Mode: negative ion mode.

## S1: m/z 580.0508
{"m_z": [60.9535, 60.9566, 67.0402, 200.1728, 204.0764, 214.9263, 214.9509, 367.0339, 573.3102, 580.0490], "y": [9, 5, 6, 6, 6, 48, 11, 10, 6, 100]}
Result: Reads as inorganic or metal-containing ion. Confidence 0.80. Retention time: 19.7 min.

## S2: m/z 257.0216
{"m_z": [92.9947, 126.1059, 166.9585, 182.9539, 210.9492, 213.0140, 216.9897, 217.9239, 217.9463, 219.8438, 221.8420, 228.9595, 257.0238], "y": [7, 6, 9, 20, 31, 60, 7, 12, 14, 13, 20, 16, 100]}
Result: Probably not a sample metabolite as such: nickel adduct ion, NiC6H16N2O3Cl-. Confidence 0.73. Retention time: 19.8 min.

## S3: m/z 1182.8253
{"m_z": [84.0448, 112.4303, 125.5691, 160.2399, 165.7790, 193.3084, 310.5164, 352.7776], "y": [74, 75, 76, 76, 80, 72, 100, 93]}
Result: Best ion formula, uncertain: C62H108N11O11-. This ion alone may not settle the call. Some main peaks are unassigned, so the spectrum may be mixed. Retention time: 19.8 min.

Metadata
Organism or sample type: Mus musculus
Instrument: Thermo Q Exactive HF-X Orbitrap
Preparation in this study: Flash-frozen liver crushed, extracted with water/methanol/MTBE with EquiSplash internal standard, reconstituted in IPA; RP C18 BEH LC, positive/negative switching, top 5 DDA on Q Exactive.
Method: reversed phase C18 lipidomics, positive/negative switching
Genotype: p53 K316P mutant
Extract: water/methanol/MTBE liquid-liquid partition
Material: liver
Strain: C57BL/6J
Data set: p53 K316P mutation results in increased liver triglyceride levels and increased rates of de novo lipogenesis.
Accession: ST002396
